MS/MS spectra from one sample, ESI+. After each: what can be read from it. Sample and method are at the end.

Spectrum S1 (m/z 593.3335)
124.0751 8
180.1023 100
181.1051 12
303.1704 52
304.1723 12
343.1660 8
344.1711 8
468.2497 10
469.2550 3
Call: Tentatively Urobilinogen, CCC1=C(C)C(Cc2[nH]c(Cc3[nH]c(CC4NC(=O)C(C)=C4CC)c(C)c3CCC(=O)O)c(CCC(=O)O)c2C)NC1=O (C33H44N4O6, [M+H]+). Class: Tetrapyrroles and derivatives. (p = 0.65). RT 331 s.
Structure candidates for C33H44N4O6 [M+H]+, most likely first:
  Urobilinogen, CCC1=C(C)C(Cc2[nH]c(Cc3[nH]c(CC4NC(=O)C(C)=C4CC)c(C)c3CCC(=O)O)c(CCC(=O)O)c2C)NC1=O 65%
  CCC1=C(C)C(Cc2[nH]c(Cc3[nH]c(CC4NC(=O)C(CC)=C4C)c(C)c3CCC(=O)O)c(CCC(=O)O)c2C)NC1=O 6%
  not listed 29%
Peak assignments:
  124.0751 = C7H10NO+
  180.1023 = C10H14NO2+
  303.1704 = C17H23N2O3+
  343.1660 = C19H23N2O4+
  468.2497 = C26H34N3O5+

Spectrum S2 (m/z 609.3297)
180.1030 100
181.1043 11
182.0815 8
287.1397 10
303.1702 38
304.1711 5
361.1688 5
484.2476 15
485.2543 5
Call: C33H45N4O7+; most likely C33H44N4O7 as [M+H]+. No structure assigned. Class: Tetrapyrroles and derivatives. (p = 0.86). RT 282 s.
Structure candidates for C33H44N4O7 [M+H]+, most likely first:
  CCC1=C(C)C(Cc2[nH]c(Cc3[nH]c(CC4NC(=O)C(C)=C4CCO)c(C)c3CCC(=O)O)c(CCC(=O)O)c2C)NC1=O 30%
  CC=C1C(=O)NC(Cc2[nH]c(Cc3[nH]c(=CC4NC(=O)C(C)C4CC)c(=CO)c3CCC(=O)O)c(CCC(=O)O)c2C)C1C 4%
  CCC1C(=O)NC(Cc2[nH]c(Cc3[nH]c(C=C4NC(=O)C(C)C4CC)c(C)c3CCC(=O)O)c(CCC(=O)O)c2C)C1=CO 4%
  not listed 62%
Peak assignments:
  180.1030 = C10H14NO2+
  182.0815 = C9H12NO3+
  287.1397 = C16H19N2O3+
  303.1702 = C17H23N2O3+
  485.2543 = C28H37O7+

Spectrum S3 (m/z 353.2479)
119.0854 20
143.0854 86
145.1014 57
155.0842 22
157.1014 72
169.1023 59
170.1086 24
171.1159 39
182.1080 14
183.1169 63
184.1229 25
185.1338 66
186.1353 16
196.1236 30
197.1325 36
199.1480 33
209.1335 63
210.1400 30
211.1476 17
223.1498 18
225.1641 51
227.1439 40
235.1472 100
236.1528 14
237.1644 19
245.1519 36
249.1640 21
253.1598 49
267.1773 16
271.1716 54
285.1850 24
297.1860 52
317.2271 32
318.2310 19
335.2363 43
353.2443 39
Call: Ion formula C24H33O2+; adduct and structure open. Class: Steroids and steroid derivatives. (p = 1.00). RT 303 s.
Peak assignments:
  119.0854 = C9H11+
  143.0854 = C11H11+
  145.1014 = C11H13+
  157.1014 = C12H13+
  169.1023 = C13H13+
  183.1169 = C14H15+
  185.1338 = C14H17+
  197.1325 = C15H17+
  199.1480 = C15H19+
  209.1335 = C16H17+
  210.1400 = C16H18+•
  211.1476 = C16H19+
  225.1641 = C17H21+
  227.1439 = C16H19O+
  237.1644 = C18H21+
  249.1640 = C19H21+
  253.1598 = C18H21O+
  285.1850 = C19H25O2+ (C5H8 lost)
  297.1860 = C20H25O2+ (C4H8 lost)
  317.2271 = C24H29+ (2 H2O lost)
  335.2363 = C24H31O+ (H2O lost)
  353.2443 = precursor

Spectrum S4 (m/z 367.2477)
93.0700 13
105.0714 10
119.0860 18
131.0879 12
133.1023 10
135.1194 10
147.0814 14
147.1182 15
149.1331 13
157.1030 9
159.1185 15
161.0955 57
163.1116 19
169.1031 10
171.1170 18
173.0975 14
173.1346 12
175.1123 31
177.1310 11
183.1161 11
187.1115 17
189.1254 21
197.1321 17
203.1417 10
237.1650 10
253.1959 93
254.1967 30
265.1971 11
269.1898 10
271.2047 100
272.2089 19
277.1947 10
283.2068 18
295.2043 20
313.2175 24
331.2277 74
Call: Ion formula C21H35O5+; adduct and structure open. Class: Steroids and steroid derivatives. (p = 1.00). RT 266 s.
Peak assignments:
  93.0700 = C7H9+
  119.0860 = C9H11+
  133.1023 = C10H13+
  147.0814 = C10H11O+
  149.1331 = C11H17+
  163.1116 = C11H15O+
  171.1170 = C13H15+
  173.0975 = C12H13O+
  175.1123 = C12H15O+
  187.1115 = C13H15O+
  197.1321 = C15H17+
  237.1650 = C18H21+
  253.1959 = C19H25+
  269.1898 = C19H25O+ (C2H10O4 lost)
  277.1947 = C21H25+ (H10O5 lost)
  283.2068 = C20H27O+ (CH8O4 lost)
  313.2175 = C21H29O2+ (3 H2O lost)
  331.2277 = C21H31O3+ (2 H2O lost)

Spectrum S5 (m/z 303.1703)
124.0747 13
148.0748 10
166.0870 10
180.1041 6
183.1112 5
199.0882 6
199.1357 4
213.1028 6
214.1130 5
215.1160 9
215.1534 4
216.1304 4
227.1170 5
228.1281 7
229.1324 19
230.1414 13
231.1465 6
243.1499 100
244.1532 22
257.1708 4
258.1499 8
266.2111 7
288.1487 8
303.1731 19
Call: C17H23N2O3+; most likely C17H22N2O3 as [M+H]+. No structure assigned. This scan alone may not settle the call. (p = 0.88). RT 297 s.
Peak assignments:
  166.0870 = C9H12NO2+
  213.1028 = C13H13N2O+ (C4H10O2 lost)
  230.1414 = C14H18N2O+•
  243.1499 = C15H19N2O+ (C2H4O2 lost)
  258.1499 = C16H20NO2+ (CH3NO lost)
  303.1731 = precursor

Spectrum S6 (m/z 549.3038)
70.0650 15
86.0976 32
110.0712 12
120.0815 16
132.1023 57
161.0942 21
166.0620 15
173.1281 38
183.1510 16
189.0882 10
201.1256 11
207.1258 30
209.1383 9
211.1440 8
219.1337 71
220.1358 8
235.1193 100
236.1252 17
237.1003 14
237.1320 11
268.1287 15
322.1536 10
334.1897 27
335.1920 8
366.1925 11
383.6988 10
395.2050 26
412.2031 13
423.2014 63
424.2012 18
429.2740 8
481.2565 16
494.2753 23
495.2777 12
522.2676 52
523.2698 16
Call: Fragments with one fitting formula: 132.1023 C6H14NO2+, 120.0815 C8H10N+, 110.0712 C5H8N3+, 70.0650 C4H8N+. Possible markers: 120.0815 (phenylalanine immonium). RT 244 s.

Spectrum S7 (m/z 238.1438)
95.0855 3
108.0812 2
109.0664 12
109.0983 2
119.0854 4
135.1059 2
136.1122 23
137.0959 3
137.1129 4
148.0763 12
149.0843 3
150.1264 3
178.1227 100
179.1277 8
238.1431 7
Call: C13H20NO3+; most likely C13H19NO3 as [M+H]+. No structure assigned. (p = 0.86). RT 305 s.
Peak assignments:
  136.1122 = C9H14N+
  148.0763 = C9H10NO+ (C4H10O2 lost)
  178.1227 = C11H16NO+ (C2H4O2 lost)
  238.1431 = precursor

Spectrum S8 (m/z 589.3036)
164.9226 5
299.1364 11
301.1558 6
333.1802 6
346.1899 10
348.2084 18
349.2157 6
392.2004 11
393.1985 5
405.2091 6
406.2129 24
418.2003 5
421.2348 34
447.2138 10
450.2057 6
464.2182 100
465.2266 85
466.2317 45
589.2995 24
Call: C33H41N4O6+; most likely C33H40N4O6 as [M+H]+. No structure assigned. Class: Tetrapyrroles and derivatives. (p = 0.86). RT 285 s.
Structure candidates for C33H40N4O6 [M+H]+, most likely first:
  CC=C1C(=CC2=NC(=Cc3[nH]c(CC4NC(=O)C(CC)=C4C)c(C)c3CCC(=O)O)C(CCC(=O)O)=C2C)NC(=O)C1C (in silico) 13%
  not listed 87%
Peak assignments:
  299.1364 = C12H19N4O5+
  301.1558 = C17H21N2O3+
  333.1802 = C18H25N2O4+
  348.2084 = C22H26N3O+
  393.1985 = C27H25N2O+
  406.2129 = C24H28N3O3+
  421.2348 = C22H33N2O6+
  450.2057 = C30H28NO3+
  464.2182 = C26H30N3O5+
  589.2995 = precursor

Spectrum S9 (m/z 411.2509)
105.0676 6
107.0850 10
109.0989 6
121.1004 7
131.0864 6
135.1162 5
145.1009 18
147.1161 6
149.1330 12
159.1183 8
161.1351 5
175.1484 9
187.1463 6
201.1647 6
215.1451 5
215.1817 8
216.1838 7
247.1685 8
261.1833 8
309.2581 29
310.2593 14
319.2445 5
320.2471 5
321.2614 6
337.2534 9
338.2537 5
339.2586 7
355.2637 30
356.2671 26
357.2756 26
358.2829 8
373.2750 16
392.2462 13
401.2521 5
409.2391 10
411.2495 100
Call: Tentative composition C24H36NaO4+. RT 346 s.

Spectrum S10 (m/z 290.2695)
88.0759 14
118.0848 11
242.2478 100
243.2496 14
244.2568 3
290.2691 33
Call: C16H36NO3+; most likely C16H35NO3 as [M+H]+. No structure assigned. Class: Organonitrogen compounds. (p = 0.81). RT 324 s.
Structure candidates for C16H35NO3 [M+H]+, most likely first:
  N,N-bis(2-hydroxyethyl)dodecan-1-amine oxide, CCCCCCCCCCCC[N+]([O-])(CCO)CCO 46%
  not listed 54%
Peak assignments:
  88.0759 = C4H10NO+
  242.2478 = C15H32NO+ (CH4O2 lost)
  290.2691 = precursor

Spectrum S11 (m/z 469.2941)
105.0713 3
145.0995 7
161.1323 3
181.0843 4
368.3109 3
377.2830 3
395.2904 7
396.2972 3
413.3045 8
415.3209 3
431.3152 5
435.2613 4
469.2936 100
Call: Tentative composition C27H42NaO5+. This scan alone may not settle the call. RT 341 s.

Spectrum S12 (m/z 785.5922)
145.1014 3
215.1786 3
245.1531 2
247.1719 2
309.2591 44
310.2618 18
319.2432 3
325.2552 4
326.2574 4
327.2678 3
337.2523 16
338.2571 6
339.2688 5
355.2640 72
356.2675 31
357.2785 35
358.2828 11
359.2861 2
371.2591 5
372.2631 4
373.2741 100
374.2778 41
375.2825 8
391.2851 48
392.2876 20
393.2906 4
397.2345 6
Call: Tentative composition C48H81O8+. (p = 0.58). RT 346 s.
Peak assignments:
  309.2591 = C23H33+
  337.2523 = C24H33O+
  339.2688 = C24H35O+
  355.2640 = C24H35O2+
  357.2785 = C24H37O2+
  371.2591 = C24H35O3+
  373.2741 = C24H37O3+
  391.2851 = C24H39O4+

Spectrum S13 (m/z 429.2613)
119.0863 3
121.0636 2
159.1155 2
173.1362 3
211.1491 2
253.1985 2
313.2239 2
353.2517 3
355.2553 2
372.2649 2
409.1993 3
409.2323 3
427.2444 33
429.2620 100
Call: Ion formula C24H38NaO5+; adduct and structure open. This scan alone may not settle the call. RT 304 s.

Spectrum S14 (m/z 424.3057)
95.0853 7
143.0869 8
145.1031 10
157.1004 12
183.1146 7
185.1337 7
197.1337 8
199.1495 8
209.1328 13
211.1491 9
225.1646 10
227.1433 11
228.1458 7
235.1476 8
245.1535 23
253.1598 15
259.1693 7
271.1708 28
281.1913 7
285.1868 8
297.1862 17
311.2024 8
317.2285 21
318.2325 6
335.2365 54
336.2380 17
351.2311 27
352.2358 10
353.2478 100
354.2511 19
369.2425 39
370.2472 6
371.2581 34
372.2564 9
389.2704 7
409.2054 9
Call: Tentatively 7-Ketodeoxycholic acid, CC(CCC(=O)O)C1CCC2C3C(=O)CC4CC(O)CCC4(C)C3CC(O)C12C (C24H38O5, [M+NH4]+). RT 302 s.

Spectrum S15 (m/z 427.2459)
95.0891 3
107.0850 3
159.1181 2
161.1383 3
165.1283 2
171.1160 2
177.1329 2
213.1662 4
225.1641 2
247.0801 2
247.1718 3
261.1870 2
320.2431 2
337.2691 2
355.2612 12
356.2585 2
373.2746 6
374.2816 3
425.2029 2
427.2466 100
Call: Tentative composition C24H36NaO5+. This scan alone may not settle the call. RT 289 s.

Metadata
Sample origin: Acinonyx jubatus
Mass spectrometer: maXis
Run details: health: healthy; treatment: diet change to new meat diet; method: C18 positive ESI maXis; time: DAY 15; material: feces
Study: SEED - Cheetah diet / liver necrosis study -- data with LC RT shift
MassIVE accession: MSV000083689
